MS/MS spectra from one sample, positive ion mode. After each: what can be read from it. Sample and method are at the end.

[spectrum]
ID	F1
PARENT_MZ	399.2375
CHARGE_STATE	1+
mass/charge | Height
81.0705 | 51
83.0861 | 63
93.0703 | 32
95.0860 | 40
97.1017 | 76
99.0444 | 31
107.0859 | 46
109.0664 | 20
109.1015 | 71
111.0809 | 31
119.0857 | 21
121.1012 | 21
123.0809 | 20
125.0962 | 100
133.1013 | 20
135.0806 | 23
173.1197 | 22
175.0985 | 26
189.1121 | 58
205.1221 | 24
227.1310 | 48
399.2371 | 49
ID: Composition C21H35O7+; not identified further. This scan alone may not settle the call. Observed at 4.6 min.
Peak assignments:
  399.2371 C21H35O7+ precursor
  205.1221 C13H17O2+
  189.1121 C9H17O4+
  121.1012 C9H13+
  119.0857 C9H11+
  111.0809 C7H11O+
  109.1015 C8H13+
  107.0859 C8H11+
  99.0444 C5H7O2+
  97.1017 C7H13+
  95.0860 C7H11+
  93.0703 C7H9+
  83.0861 C6H11+
  81.0705 C6H9+

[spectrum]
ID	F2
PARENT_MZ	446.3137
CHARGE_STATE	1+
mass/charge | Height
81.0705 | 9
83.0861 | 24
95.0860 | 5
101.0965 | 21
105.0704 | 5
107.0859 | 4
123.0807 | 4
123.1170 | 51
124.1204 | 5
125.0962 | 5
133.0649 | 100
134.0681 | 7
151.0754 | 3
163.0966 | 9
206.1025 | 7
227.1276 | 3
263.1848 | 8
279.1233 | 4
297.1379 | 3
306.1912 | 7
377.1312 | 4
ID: Fragments with one fitting formula: 123.1170 C9H15+, 105.0704 C8H9+, 101.0965 C6H13O+, 95.0860 C7H11+, 83.0861 C6H11+, 81.0705 C6H9+. No formula scored well. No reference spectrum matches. Observed at 4.6 min.

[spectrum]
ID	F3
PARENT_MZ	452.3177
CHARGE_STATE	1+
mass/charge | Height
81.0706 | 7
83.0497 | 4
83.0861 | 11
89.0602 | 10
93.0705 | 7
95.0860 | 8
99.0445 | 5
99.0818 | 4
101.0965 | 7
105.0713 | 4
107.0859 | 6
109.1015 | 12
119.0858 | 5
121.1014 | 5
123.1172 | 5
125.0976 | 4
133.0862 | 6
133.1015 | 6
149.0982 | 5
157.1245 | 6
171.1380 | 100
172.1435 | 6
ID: Fragments with one fitting formula: 121.1014 C9H13+, 119.0858 C9H11+, 109.1015 C8H13+, 107.0859 C8H11+, 101.0965 C6H13O+, 99.0445 C5H7O2+, 95.0860 C7H11+, 93.0705 C7H9+, 89.0602 C4H9O2+, 83.0861 C6H11+, 81.0706 C6H9+. Candidate ion formulas, none certain: C29H42NO3+, score 0.33; C26H46NO3S+, score 0.12. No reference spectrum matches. Observed at 4.6 min.

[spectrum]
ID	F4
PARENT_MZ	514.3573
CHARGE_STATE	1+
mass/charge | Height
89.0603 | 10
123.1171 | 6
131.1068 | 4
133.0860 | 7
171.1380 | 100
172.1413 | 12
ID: Fragments with one fitting formula: 123.1171 C9H15+, 89.0603 C4H9O2+. Candidate ion formulas, none certain: C24H52NO10+, score 0.18. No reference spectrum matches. Observed at 4.6 min.

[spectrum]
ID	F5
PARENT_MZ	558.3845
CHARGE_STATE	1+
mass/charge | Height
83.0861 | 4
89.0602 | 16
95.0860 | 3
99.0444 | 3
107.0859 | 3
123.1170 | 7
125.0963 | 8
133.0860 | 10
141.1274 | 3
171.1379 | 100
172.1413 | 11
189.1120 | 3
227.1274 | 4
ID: Tentatively CCCCCCCC(=O)OCCOCCOCCOCCOCCOCCOCCOCCOCCO (C26H52O11, [M+NH4]+). Observed at 4.6 min.
Structure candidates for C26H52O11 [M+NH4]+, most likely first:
  CCCCCCCC(=O)OCCOCCOCCOCCOCCOCCOCCOCCOCCO, p=0.61
  CCCCC(CC)C(=O)OCCOCCOCCOCCOCCOCCOCCOCCOCCO, p=0.04
  none of these, p=0.35
Peak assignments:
  171.1379 C10H19O2+
  123.1170 C9H15+
  89.0602 C4H9O2+

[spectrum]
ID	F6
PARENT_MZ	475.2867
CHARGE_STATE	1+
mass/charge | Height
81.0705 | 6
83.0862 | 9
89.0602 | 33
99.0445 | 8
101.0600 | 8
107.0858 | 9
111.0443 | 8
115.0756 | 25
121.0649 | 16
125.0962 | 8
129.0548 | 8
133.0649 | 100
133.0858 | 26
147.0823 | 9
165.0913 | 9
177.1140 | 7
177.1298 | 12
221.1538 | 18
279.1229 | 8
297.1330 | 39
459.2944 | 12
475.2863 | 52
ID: Ion C22H44NaO9+, likely [M+Na]+ of C22H44O9; structure open. This ion alone may not settle the call. Observed at 4.6 min.
Peak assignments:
  475.2863 C22H44NaO9+ precursor
  221.1538 C14H21O2+
  165.0913 C10H13O2+
  133.0649 C9H9O+
  129.0548 C6H9O3+
  121.0649 C8H9O+
  115.0756 C6H11O2+
  111.0443 C6H7O2+
  107.0858 C8H11+
  101.0600 C5H9O2+
  99.0445 C5H7O2+
  89.0602 C4H9O2+
  83.0862 C6H11+
  81.0705 C6H9+

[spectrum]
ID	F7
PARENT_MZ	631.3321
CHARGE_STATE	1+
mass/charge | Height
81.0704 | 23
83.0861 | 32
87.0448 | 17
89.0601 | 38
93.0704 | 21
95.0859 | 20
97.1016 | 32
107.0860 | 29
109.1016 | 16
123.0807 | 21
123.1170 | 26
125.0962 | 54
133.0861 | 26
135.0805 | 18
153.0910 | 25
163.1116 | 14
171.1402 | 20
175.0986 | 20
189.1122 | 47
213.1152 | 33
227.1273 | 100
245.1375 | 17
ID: Fragments with one fitting formula: 123.1170 C9H15+, 109.1016 C8H13+, 107.0860 C8H11+, 97.1016 C7H13+, 95.0859 C7H11+, 93.0704 C7H9+, 89.0601 C4H9O2+, 87.0448 C4H7O2+, 83.0861 C6H11+, 81.0704 C6H9+. No formula scored well. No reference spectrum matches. Observed at 4.6 min.

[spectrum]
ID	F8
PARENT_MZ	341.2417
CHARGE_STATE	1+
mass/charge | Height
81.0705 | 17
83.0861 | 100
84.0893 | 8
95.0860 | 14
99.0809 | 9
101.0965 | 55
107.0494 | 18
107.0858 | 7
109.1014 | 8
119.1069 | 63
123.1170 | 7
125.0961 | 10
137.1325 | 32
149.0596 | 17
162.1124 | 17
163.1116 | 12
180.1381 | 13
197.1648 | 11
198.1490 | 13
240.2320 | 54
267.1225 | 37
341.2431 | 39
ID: Fragments with one fitting formula: 137.1325 C10H17+, 123.1170 C9H15+, 119.1069 C6H15O2+, 109.1014 C8H13+, 107.0858 C8H11+, 107.0494 C7H7O+, 101.0965 C6H13O+, 99.0809 C6H11O+, 95.0860 C7H11+, 83.0861 C6H11+, 81.0705 C6H9+. No formula scored well. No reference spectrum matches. Observed at 4.7 min.

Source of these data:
Source given for the study: environmental samples
Mass spectrometer: Q Exactive
Preparation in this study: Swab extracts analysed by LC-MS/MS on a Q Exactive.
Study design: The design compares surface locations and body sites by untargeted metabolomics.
Area: Driver
Material: car surface swab
Title: MS Human habitat Group 3
